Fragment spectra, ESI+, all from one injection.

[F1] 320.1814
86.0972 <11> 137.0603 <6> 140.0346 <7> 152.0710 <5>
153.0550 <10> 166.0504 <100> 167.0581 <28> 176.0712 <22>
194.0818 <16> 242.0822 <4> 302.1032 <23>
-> Tentative composition C13H26N3O6+. Another ion of the same compound would help confirm this. Estimated probability 0.79. RT 5.5 min.
Assigned peaks: 86.0972 = C5H12N+; 137.0603 = C8H9O2+; 140.0346 = C6H6NO3+; 152.0710 = C8H10NO2+; 153.0550 = C8H9O3+; 166.0504 = C8H8NO3+; 167.0581 = C8H9NO3+•; 176.0712 = C10H10NO2+; 194.0818 = C10H12NO3+

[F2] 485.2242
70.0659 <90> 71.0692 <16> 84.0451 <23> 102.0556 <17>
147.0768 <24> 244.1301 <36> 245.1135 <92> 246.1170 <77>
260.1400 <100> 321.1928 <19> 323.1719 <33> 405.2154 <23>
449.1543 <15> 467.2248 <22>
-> Low-mass fragments fit 147.0768 C5H11N2O3+, 102.0556 C4H8NO2+, 84.0451 C4H6NO+, 70.0659 C4H8N+. Possible markers: 84.0451 (glutamate or glutamine fragment), 70.0659 (proline immonium). Formula candidates: C21H33N4O9+ 0.11. RT 5.5 min.

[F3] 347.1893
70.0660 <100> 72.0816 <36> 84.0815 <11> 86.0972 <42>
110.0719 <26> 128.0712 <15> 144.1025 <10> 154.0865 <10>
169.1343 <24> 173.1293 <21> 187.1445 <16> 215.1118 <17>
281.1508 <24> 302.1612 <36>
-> Low-mass fragments fit 173.1293 C8H17N2O2+, 169.1343 C9H17N2O+, 144.1025 C7H14NO2+, 128.0712 C6H10NO2+, 110.0719 C5H8N3+, 86.0972 C5H12N+, 84.0815 C5H10N+, 72.0816 C4H10N+, 70.0660 C4H8N+. Possible markers: 110.0719 (histidine immonium), 86.0972 (leucine or isoleucine immonium), 70.0660 (proline immonium). RT 5.5 min.

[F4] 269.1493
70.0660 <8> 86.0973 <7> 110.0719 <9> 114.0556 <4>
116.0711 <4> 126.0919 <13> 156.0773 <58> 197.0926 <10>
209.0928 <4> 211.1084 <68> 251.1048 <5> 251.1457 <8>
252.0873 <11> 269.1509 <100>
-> Tentative composition C13H21N2O4+. Estimated probability 0.56. RT 5.5 min.
Assigned peaks: 70.0660 = C4H8N+; 86.0973 = C5H12N+; 114.0556 = C5H8NO2+; 116.0711 = C5H10NO2+; 126.0919 = C7H12NO+; 197.0926 = C9H13N2O3+; 209.0928 = C10H13N2O3+; 211.1084 = C10H15N2O3+; 269.1509 = C13H21N2O4+ (precursor)

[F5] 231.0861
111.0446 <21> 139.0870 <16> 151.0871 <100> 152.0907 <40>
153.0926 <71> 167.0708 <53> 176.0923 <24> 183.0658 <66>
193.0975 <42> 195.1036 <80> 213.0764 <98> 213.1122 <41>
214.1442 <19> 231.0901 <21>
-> Neutral losses: H2O to 213.0764, CH2O2 + H2O to 167.0708. Low-mass fragments fit 151.0871 C8H11N2O+, 139.0870 C7H11N2O+, 111.0446 C6H7O2+. RT 5.5 min.

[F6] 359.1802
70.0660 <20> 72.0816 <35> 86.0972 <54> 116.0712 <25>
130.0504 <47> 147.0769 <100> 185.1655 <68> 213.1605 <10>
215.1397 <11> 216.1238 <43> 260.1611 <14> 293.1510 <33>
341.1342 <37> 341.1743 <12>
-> Low-mass fragments fit 147.0769 C5H11N2O3+, 130.0504 C5H8NO3+, 116.0712 C5H10NO2+, 86.0972 C5H12N+, 72.0816 C4H10N+, 70.0660 C4H8N+. Possible markers: 86.0972 (leucine or isoleucine immonium), 70.0660 (proline immonium). Formula candidates: C16H27N2O7+ 0.25. RT 5.5 min.

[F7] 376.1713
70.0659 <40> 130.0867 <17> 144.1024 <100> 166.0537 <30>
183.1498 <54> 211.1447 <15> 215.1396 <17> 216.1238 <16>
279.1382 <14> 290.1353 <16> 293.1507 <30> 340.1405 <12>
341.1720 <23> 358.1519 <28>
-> Low-mass fragments fit 144.1024 C7H14NO2+, 130.0867 C6H12NO2+, 70.0659 C4H8N+. Possible markers: 70.0659 (proline immonium). Formula candidates: C15H26N3O8+ 0.40. RT 5.5 min.

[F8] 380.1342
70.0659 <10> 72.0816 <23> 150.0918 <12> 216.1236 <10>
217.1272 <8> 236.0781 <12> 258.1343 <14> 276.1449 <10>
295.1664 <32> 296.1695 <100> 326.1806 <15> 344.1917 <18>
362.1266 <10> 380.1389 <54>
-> Low-mass fragments fit 150.0918 C9H12NO+, 72.0816 C4H10N+, 70.0659 C4H8N+. RT 5.5 min.

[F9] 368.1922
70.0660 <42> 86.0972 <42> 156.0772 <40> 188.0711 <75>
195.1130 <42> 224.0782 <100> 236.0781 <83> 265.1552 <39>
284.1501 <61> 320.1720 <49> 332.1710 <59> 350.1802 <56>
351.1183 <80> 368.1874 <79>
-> Low-mass fragments fit 156.0772 C6H10N3O2+, 86.0972 C5H12N+, 70.0660 C4H8N+. Possible markers: 86.0972 (leucine or isoleucine immonium), 70.0660 (proline immonium). RT 5.5 min.

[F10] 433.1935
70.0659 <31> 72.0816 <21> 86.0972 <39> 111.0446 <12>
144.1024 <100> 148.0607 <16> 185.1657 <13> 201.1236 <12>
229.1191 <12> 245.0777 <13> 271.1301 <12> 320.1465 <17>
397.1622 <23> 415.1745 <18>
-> Tentative composition C17H29N4O9+. The call may need more than this one scan. Estimated probability 0.56. RT 5.5 min.
Assigned peaks: 70.0659 = C4H8N+; 72.0816 = C4H10N+; 86.0972 = C5H12N+; 111.0446 = C6H7O2+; 144.1024 = C7H14NO2+; 148.0607 = C5H10NO4+; 185.1657 = C10H21N2O+; 201.1236 = C9H17N2O3+; 229.1191 = C10H17N2O4+; 245.0777 = C9H13N2O6+; 271.1301 = C12H19N2O5+; 320.1465 = C12H22N3O7+

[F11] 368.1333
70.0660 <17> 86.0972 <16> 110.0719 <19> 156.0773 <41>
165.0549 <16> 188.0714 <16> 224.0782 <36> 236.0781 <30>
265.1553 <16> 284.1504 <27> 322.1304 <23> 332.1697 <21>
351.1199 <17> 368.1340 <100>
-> Tentative composition C17H22NO8+. Estimated probability 0.53. RT 5.5 min.
Assigned peaks: 70.0660 = C4H8N+; 86.0972 = C5H12N+; 165.0549 = C9H9O3+; 188.0714 = C11H10NO2+; 224.0782 = C7H14NO7+; 236.0781 = C8H14NO7+; 284.1504 = C14H22NO5+; 322.1304 = C16H20NO6+; 368.1340 = C17H22NO8+ (precursor)

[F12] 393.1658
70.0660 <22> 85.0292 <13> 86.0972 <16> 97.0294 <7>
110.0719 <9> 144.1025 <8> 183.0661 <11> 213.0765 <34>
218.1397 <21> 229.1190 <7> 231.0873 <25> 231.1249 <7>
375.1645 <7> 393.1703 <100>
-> Low-mass fragments fit 144.1025 C7H14NO2+, 110.0719 C5H8N3+, 97.0294 C5H5O2+, 86.0972 C5H12N+, 85.0292 C4H5O2+, 70.0660 C4H8N+. Possible markers: 110.0719 (histidine immonium), 86.0972 (leucine or isoleucine immonium), 70.0660 (proline immonium). RT 5.5 min.

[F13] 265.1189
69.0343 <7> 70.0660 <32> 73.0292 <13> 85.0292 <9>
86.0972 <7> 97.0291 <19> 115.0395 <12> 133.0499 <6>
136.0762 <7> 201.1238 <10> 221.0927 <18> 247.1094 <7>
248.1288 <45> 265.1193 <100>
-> Ion formula C13H17N2O4+; adduct and structure open. Estimated probability 0.97. RT 5.5 min.
Assigned peaks: 69.0343 = C4H5O+; 70.0660 = C4H8N+; 73.0292 = C3H5O2+; 85.0292 = C4H5O2+; 86.0972 = C5H12N+; 97.0291 = C5H5O2+; 115.0395 = C5H7O3+; 133.0499 = C5H9O4+; 136.0762 = C8H10NO+; 221.0927 = C11H13N2O3+; 247.1094 = C13H15N2O3+; 265.1193 = C13H17N2O4+ (precursor)

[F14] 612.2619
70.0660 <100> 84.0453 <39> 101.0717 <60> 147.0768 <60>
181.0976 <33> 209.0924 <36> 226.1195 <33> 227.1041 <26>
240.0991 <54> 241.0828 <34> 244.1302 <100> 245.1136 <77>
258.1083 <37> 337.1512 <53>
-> Tentative composition C25H38N7O11+. Estimated probability 0.53. RT 5.5 min.
Assigned peaks: 70.0660 = C4H8N+; 84.0453 = C4H6NO+; 101.0717 = C4H9N2O+; 147.0768 = C5H11N2O3+; 181.0976 = C9H13N2O2+; 209.0924 = C10H13N2O3+; 226.1195 = C10H16N3O3+; 240.0991 = C10H14N3O4+; 241.0828 = C10H13N2O5+; 244.1302 = C10H18N3O4+; 245.1136 = C10H17N2O5+; 258.1083 = C8H14N6O4+•

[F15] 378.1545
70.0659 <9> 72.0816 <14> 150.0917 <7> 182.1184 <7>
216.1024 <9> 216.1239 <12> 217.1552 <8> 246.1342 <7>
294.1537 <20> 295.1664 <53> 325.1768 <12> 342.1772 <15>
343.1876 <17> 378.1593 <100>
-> Neutral losses: C6H10O5 to 216.1024. Low-mass fragments fit 150.0917 C9H12NO+, 72.0816 C4H10N+, 70.0659 C4H8N+. Possible markers: 70.0659 (proline immonium). RT 5.5 min.

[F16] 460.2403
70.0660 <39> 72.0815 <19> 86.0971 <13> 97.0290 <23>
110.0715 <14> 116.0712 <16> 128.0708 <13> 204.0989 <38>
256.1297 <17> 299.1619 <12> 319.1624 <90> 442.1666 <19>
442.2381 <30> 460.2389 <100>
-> Low-mass fragments fit 128.0708 C6H10NO2+, 116.0712 C5H10NO2+, 110.0715 C5H8N3+, 97.0290 C5H5O2+, 86.0971 C5H12N+, 72.0815 C4H10N+, 70.0660 C4H8N+. Possible markers: 110.0715 (histidine immonium), 70.0660 (proline immonium). RT 5.5 min.

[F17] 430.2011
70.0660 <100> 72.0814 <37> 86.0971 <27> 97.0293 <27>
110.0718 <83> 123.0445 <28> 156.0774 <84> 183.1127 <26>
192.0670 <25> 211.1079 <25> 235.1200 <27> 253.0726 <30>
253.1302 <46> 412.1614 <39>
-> Low-mass fragments fit 156.0774 C6H10N3O2+, 123.0445 C7H7O2+, 110.0718 C5H8N3+, 97.0293 C5H5O2+, 86.0971 C5H12N+, 72.0814 C4H10N+, 70.0660 C4H8N+. Possible markers: 110.0718 (histidine immonium), 86.0971 (leucine or isoleucine immonium), 70.0660 (proline immonium). RT 5.5 min.

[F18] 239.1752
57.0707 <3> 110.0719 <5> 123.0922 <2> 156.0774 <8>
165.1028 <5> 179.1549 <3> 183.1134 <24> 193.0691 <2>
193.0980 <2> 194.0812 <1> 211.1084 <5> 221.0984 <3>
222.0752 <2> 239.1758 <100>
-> Tentative composition C13H23N2O2+. Another ion of the same compound would help confirm this. Estimated probability 0.89. RT 5.5 min.
Assigned peaks: 57.0707 = C4H9+; 123.0922 = C7H11N2+; 165.1028 = C9H13N2O+; 179.1549 = C11H19N2+; 183.1134 = C9H15N2O2+; 239.1758 = C13H23N2O2+ (precursor)

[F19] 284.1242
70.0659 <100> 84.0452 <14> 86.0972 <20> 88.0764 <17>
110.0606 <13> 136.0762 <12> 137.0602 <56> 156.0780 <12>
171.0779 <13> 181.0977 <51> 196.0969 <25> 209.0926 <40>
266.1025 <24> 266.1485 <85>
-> Neutral losses: C2H5NO2 to 209.0926. Low-mass fragments fit 136.0762 C8H10NO+, 110.0606 C6H8NO+, 88.0764 C4H10NO+, 86.0972 C5H12N+, 84.0452 C4H6NO+, 70.0659 C4H8N+. Possible markers: 86.0972 (leucine or isoleucine immonium), 70.0659 (proline immonium). RT 5.5 min.

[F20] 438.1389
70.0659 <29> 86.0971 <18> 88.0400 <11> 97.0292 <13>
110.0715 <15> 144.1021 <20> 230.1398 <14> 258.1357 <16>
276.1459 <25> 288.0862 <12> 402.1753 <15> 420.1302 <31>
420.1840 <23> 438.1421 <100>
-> Tentative composition C20H24NO10+. Estimated probability 0.53. RT 5.5 min.
Assigned peaks: 97.0292 = C5H5O2+; 258.1357 = C12H20NO5+; 288.0862 = C12H16O8+•; 420.1302 = C20H22NO9+; 438.1421 = C20H24NO10+ (precursor)

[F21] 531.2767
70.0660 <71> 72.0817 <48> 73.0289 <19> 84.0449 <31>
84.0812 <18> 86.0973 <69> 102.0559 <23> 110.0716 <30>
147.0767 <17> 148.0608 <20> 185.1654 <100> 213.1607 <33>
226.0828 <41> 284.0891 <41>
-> Tentative composition C22H39N6O9+. The call may need more than this one scan. Estimated probability 0.70. RT 5.5 min.
Assigned peaks: 70.0660 = C4H8N+; 72.0817 = C4H10N+; 73.0289 = C3H5O2+; 84.0449 = C4H6NO+; 84.0812 = C5H10N+; 86.0973 = C5H12N+; 102.0559 = C4H8NO2+; 110.0716 = C5H8N3+; 147.0767 = C5H11N2O3+; 148.0608 = C5H10NO4+; 185.1654 = C10H21N2O+; 213.1607 = C11H21N2O2+; 226.0828 = C9H12N3O4+; 284.0891 = C11H14N3O6+

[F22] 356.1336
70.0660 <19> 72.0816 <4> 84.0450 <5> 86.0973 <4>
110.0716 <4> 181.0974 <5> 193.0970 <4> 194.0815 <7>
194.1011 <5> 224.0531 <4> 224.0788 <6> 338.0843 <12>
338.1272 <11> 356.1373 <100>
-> Tentative composition C16H22NO8+. Another ion of the same compound would help confirm this. Estimated probability 0.76. RT 5.5 min.
Assigned peaks: 70.0660 = C4H8N+; 72.0816 = C4H10N+; 84.0450 = C4H6NO+; 86.0973 = C5H12N+; 194.0815 = C10H12NO3+; 356.1373 = C16H22NO8+ (precursor)

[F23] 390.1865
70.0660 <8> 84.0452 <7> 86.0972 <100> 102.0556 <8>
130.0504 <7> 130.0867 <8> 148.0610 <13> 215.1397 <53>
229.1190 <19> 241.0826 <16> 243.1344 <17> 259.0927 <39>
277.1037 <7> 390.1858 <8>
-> Low-mass fragments fit 148.0610 C5H10NO4+, 130.0867 C6H12NO2+, 130.0504 C5H8NO3+, 102.0556 C4H8NO2+, 86.0972 C5H12N+, 84.0452 C4H6NO+, 70.0660 C4H8N+. Possible markers: 86.0972 (leucine or isoleucine immonium). RT 5.5 min.

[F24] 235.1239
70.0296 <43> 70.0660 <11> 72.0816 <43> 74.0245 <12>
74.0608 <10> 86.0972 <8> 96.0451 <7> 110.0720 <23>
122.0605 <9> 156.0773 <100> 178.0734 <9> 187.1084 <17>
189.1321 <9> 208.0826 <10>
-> Low-mass fragments fit 86.0972 C5H12N+, 74.0608 C3H8NO+, 74.0245 C2H4NO2+, 72.0816 C4H10N+, 70.0660 C4H8N+, 70.0296 C3H4NO+. RT 5.5 min.

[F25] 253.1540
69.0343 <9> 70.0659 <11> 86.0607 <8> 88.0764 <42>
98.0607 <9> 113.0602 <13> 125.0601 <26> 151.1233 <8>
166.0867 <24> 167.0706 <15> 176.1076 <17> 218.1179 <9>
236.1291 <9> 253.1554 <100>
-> Tentative composition C13H21N2O3+. This scan alone may not settle the call. Estimated probability 0.75. RT 5.5 min.
Assigned peaks: 69.0343 = C4H5O+; 70.0659 = C4H8N+; 86.0607 = C4H8NO+; 88.0764 = C4H10NO+; 98.0607 = C5H8NO+; 113.0602 = C6H9O2+; 125.0601 = C7H9O2+; 151.1233 = C9H15N2+; 166.0867 = C9H12NO2+; 167.0706 = C9H11O3+; 176.1076 = C11H14NO+; 218.1179 = C13H16NO2+; 236.1291 = C13H18NO3+; 253.1554 = C13H21N2O3+ (precursor)

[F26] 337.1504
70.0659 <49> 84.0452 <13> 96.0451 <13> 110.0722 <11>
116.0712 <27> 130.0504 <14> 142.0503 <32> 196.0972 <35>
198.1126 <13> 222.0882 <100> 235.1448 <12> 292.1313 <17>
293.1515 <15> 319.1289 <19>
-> Neutral losses: CH3NO to 292.1313. Low-mass fragments fit 142.0503 C6H8NO3+, 130.0504 C5H8NO3+, 116.0712 C5H10NO2+, 110.0722 C5H8N3+, 96.0451 C5H6NO+, 84.0452 C4H6NO+, 70.0659 C4H8N+. Possible markers: 70.0659 (proline immonium). Formula candidates: C15H21N4O5+ 0.49. RT 5.5 min.

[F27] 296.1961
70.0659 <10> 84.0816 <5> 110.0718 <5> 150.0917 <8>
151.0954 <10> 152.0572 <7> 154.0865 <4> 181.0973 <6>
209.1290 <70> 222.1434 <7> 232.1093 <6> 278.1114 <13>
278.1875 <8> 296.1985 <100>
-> Neutral losses: H2O to 278.1875. Formula candidates: C15H26N3O3+ 0.73. The first would be C15H25N3O3 as [M+H]+. Assuming C15H26N3O3+: fragment formulas: 278.1875 C15H24N3O2+, 209.1290 C11H17N2O2+, 181.0973 C9H13N2O2+, 154.0865 C8H12NO2+, 150.0917 C9H12NO+, 110.0718 C5H8N3+, 84.0816 C5H10N+, 70.0659 C4H8N+. RT 5.5 min.

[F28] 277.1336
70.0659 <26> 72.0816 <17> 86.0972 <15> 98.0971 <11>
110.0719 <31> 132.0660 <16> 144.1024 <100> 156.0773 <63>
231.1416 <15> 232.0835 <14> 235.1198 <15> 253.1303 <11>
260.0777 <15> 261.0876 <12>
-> Low-mass fragments fit 156.0773 C6H10N3O2+, 144.1024 C7H14NO2+, 132.0660 C5H10NO3+, 110.0719 C5H8N3+, 98.0971 C6H12N+, 86.0972 C5H12N+, 72.0816 C4H10N+, 70.0659 C4H8N+. Possible markers: 110.0719 (histidine immonium), 86.0972 (leucine or isoleucine immonium), 70.0659 (proline immonium). RT 5.5 min.

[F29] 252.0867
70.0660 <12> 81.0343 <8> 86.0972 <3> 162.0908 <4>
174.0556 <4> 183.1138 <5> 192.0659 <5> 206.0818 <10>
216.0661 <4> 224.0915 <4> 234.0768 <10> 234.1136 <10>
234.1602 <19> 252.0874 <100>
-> Tentative composition C12H14NO5+. This scan alone may not settle the call. Estimated probability 0.87. RT 5.5 min.
Assigned peaks: 70.0660 = C4H8N+; 81.0343 = C5H5O+; 174.0556 = C10H8NO2+; 192.0659 = C10H10NO3+; 206.0818 = C11H12NO3+; 216.0661 = C12H10NO3+; 234.0768 = C12H12NO4+; 252.0874 = C12H14NO5+ (precursor)

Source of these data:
Source given for the study: cereal vinegar sediment (food)
MS platform: Q Exactive HF-X
Material: cereal vinegar sediment
Method: positive mode, HSS T3, Q Exactive HF-X
Extract: 80% methanol
Dataset: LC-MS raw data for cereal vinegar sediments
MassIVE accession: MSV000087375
